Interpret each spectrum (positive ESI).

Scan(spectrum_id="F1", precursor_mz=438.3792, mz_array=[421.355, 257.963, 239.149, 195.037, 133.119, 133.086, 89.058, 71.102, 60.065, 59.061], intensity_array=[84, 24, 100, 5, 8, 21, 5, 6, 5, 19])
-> Precursor loses NH3 to 421.355. Fragments with one fitting formula: 133.086 C6H13O3+, 59.061 C2H7N2+. No formula scored well. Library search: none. tR 306 s.

Scan(spectrum_id="F2", precursor_mz=780.5211, mz_array=[762.521, 720.271, 700.564, 682.562, 621.489, 538.515, 520.502, 502.496, 490.497, 264.268, 185.078, 184.075], intensity_array=[4, 9, 15, 100, 6, 6, 20, 5, 7, 23, 5, 13], annotation=["C40H76NO10S+ loss of H2O", "", "", "C40H76NO7+ loss of H2O4S", "C38H69O4S+", "", "", "C34H64NO+", "C33H64NO+", "C18H34N+", "", "C12H10NO+"])
-> Tentatively CCCCCCCCCCCCCC=CC(O)C(COC1OC(CO)C(O)C(O)C1OS(=O)(=O)O)NC(=O)CCCCCCCCCCCCCCC or a related isomer (C40H77NO11S, [M+H]+). Likely class: Sphingolipids. tR 310 s.

Scan(spectrum_id="F3", precursor_mz=734.5950, mz_array=[732.201, 186.078, 185.077, 184.074], intensity_array=[7, 18, 42, 100], annotation=["", "", "", "C5H15NO4P+"])
-> Ion C41H85NO7P+, likely [M+H]+ of C41H84NO7P; structure open. Likely class: Glycerophospholipids. tR 362 s.

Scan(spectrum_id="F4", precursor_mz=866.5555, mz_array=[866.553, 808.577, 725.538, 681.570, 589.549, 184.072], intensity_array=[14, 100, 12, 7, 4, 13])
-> Tentative composition C51H79NO8P+. The selected precursor is its M+2 isotope peak. tR 374 s.

Scan(spectrum_id="F5", precursor_mz=843.6164, mz_array=[785.584, 784.579, 184.074], intensity_array=[100, 9, 12], annotation=["C43H82N2O8P+ loss of C3H6O", "C44H83NO8P+ loss of C2H5NO", "C5H15NO4P+"])
-> Ion C46H88N2O9P+, likely [M+NH4]+ of C46H84NO9P; structure open. tR 379 s.

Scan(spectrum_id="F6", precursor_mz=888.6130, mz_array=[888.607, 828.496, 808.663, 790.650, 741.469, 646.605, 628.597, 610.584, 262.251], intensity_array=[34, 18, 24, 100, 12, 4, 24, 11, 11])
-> Composition C48H90NO11S+; not identified further. tR 394 s.

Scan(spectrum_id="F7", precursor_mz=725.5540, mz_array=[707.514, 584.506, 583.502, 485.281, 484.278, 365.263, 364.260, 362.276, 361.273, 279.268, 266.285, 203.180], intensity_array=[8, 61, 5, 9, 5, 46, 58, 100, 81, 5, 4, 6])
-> Ranked ion formulas (unconfirmed): C41H78N2O6P+ (score 0.27, explains 79%). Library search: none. tR 405 s.

Scan(spectrum_id="F8", precursor_mz=782.5994, mz_array=[782.609, 780.023, 774.615, 764.631, 739.519, 739.448, 724.610, 723.535, 723.509, 723.487, 641.545, 640.537, 639.562, 627.530, 599.568, 597.490, 264.265, 184.072], intensity_array=[100, 4, 4, 3, 4, 6, 3, 5, 3, 23, 24, 3, 3, 16, 4, 5, 7, 45], annotation=["C45H85NO7P+ precursor", "", "", "", "", "", "", "C42H76O7P+ loss of C3H9N", "", "", "", "", "", "C41H71O4+", "", "", "", "C9H12O4+•"])
-> Tentative composition C45H85NO7P+. tR 416 s.

Scan(spectrum_id="F9", precursor_mz=879.6902, mz_array=[821.616, 820.616, 781.661, 184.073], intensity_array=[100, 7, 12, 11], annotation=["C47H86N2O7P+ loss of C4H10", "C48H87NO7P+ loss of C3H9N", "", "C5H15NO4P+"])
-> Tentative composition C51H96N2O7P+. tR 427 s.

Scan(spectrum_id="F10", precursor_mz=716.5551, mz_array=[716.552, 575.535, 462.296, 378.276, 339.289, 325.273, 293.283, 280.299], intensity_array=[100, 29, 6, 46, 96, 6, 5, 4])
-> Ranked ion formulas (unconfirmed): C42H74N3O6+ (score 0.16, explains 100%). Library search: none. tR 444 s.

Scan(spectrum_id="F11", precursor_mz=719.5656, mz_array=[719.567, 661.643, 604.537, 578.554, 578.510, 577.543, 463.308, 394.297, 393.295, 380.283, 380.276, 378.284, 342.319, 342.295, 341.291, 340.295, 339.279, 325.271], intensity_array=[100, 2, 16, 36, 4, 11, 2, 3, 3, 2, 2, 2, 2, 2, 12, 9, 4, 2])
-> Precursor loses C2H8NO4P to 578.554. Ranked ion formulas (unconfirmed): C39H80N2O7P+ (score 0.27, explains 90%). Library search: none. tR 449 s.

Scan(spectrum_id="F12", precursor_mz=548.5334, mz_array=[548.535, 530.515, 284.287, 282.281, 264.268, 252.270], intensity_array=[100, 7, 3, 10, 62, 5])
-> Ranked ion formulas (unconfirmed): C36H70NO2+ (score 0.19, explains 49%). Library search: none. tR 451 s.

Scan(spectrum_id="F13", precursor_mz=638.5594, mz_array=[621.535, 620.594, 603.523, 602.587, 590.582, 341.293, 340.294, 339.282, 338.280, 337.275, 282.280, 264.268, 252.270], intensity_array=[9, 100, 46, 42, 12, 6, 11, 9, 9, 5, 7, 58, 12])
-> Tentative composition C39H74NO5+. The selected precursor is its M+2 isotope peak. tR 467 s.

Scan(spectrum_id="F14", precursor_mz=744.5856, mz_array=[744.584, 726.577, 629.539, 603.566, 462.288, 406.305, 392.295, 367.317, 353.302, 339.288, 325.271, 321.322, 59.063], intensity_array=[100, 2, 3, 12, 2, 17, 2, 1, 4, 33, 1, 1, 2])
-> No formula scored well. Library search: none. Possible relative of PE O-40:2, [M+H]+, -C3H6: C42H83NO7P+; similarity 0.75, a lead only. tR 480 s.

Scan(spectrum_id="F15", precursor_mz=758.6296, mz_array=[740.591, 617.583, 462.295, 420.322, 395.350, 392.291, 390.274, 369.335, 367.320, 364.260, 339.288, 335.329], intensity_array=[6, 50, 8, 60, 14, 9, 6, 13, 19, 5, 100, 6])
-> Ranked ion formulas (unconfirmed): C47H84NO6+ (score 0.12, explains 96%). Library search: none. tR 490 s.

Scan(spectrum_id="F16", precursor_mz=828.6882, mz_array=[828.683, 810.675, 666.633, 648.624, 632.624, 630.612, 618.610, 264.268], intensity_array=[50, 100, 26, 54, 5, 39, 7, 14], annotation=["C48H94NO9+ precursor", "", "C46H82O2+•", "C46H80O+•", "", "C46H78+•", "", "C18H34N+"])
-> Composition C48H94NO9+; not identified further. Likely class: Sphingolipids. tR 491 s.

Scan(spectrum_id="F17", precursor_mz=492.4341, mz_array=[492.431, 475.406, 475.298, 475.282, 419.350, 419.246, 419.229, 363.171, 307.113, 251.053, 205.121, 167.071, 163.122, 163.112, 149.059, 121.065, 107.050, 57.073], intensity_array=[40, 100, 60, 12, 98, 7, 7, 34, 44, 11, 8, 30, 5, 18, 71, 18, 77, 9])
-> Fragments with one fitting formula: 167.071 C9H11O3+, 163.112 C11H15O+, 121.065 C8H9O+. No formula scored well. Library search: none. tR 497 s.

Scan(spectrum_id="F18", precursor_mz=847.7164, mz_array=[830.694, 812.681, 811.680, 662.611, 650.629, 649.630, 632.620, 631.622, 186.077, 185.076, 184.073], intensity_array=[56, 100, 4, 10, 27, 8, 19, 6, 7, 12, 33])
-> Precursor loses NH3 to 830.694, H2O + NH3 to 812.681. No formula scored well. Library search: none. tR 498 s.

Scan(spectrum_id="F19", precursor_mz=971.7935, mz_array=[971.782, 911.664, 895.696, 894.684, 887.694, 873.694, 872.704, 711.615, 689.634, 603.317, 602.316, 184.072], intensity_array=[6, 16, 7, 60, 9, 6, 100, 6, 5, 7, 5, 15], annotation=["", "", "", "", "", "C52H93N2O8+ loss of C7H14", "", "", "C47H81N2O+", "", "", "C9H12O4+•"])
-> Tentative composition C59H107N2O8+. This ion alone may not settle the call. tR 519 s.

Scan(spectrum_id="F20", precursor_mz=812.6542, mz_array=[812.647, 794.681, 671.622, 650.638, 632.629, 627.527, 614.613, 474.380, 423.382, 421.363, 392.284, 390.275, 339.289, 264.268], intensity_array=[100, 51, 12, 2, 25, 14, 9, 2, 24, 15, 4, 7, 4, 10], annotation=["C47H91NO7P+ precursor", "", "", "", "", "", "", "", "C27H51O3+", "", "", "C20H41NO4P+", "C21H39O3+", "C18H34N+"])
-> Composition C47H91NO7P+; not identified further. Likely class: Glycerophospholipids. tR 520 s.

Scan(spectrum_id="F21", precursor_mz=1008.8367, mz_array=[990.829, 990.775, 946.557, 923.756, 814.695, 814.619, 564.516, 546.524, 313.266], intensity_array=[100, 8, 6, 5, 4, 4, 5, 5, 5], annotation=["C60H112NO9+ loss of H2O", "", "", "C55H103O10+ loss of C5H11N", "", "", "", "", ""])
-> Ion C60H114NO10+, likely [M+H]+ of C60H113NO10; structure open. Likely class: Sphingolipids. A better scan would help confirm this. tR 560 s.
Ranked candidates for C60H113NO10 [M+H]+: 40% CCCCCCC=CCCCCCCCCCC(=O)OC1C(OCC(NC(=O)C(O)CCCCCCCCCCCCCCCC)C(O)C=CCCCCCCCCCCCCC)OC(CO)C(O)C1O | 60% something else

Scan(spectrum_id="F22", precursor_mz=763.6857, mz_array=[761.244, 746.638, 576.502, 575.500, 574.488, 550.481, 548.463, 547.472, 522.452, 518.424, 492.420, 491.406, 490.394, 489.387, 466.392, 465.387, 464.376], intensity_array=[5, 6, 100, 27, 5, 6, 7, 4, 7, 6, 6, 7, 41, 19, 19, 13, 6], annotation=["", "", "C36H66NO4+", "C37H67O4+", "", "C34H64NO4+", "", "C35H63O4+", "C32H60NO4+", "", "", "C31H55O4+", "", "", "", "", "C28H50NO4+"])
-> Tentative composition C47H91N2O5+. This ion alone may not settle the call. tR 568 s.

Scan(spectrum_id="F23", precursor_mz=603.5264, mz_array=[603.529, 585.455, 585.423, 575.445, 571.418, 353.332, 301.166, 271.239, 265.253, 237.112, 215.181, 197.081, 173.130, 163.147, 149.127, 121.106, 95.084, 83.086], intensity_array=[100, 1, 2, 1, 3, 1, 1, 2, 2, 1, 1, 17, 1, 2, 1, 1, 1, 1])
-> Fragments with one fitting formula: 149.127 C6H17N2O2+, 83.086 C6H11+. Ranked ion formulas (unconfirmed): C34H71N2O6+ (score 0.10, explains 55%). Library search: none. tR 574 s.

Scan(spectrum_id="F24", precursor_mz=724.6750, mz_array=[724.677, 707.648, 689.638, 425.397, 339.288], intensity_array=[36, 7, 100, 59, 48], annotation=["C45H90NO5+ precursor", "", "", "C27H53O3+", "C21H39O3+"])
-> Composition C45H90NO5+; not identified further. tR 581 s.

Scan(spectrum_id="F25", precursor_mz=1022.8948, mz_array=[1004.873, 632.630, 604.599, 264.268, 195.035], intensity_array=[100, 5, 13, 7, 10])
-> Ion C62H120NO9+, likely [M+H]+ of C62H119NO9; structure open. tR 596 s.

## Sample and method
Sample: run type: pooled QC; method: positive ion mode
Title: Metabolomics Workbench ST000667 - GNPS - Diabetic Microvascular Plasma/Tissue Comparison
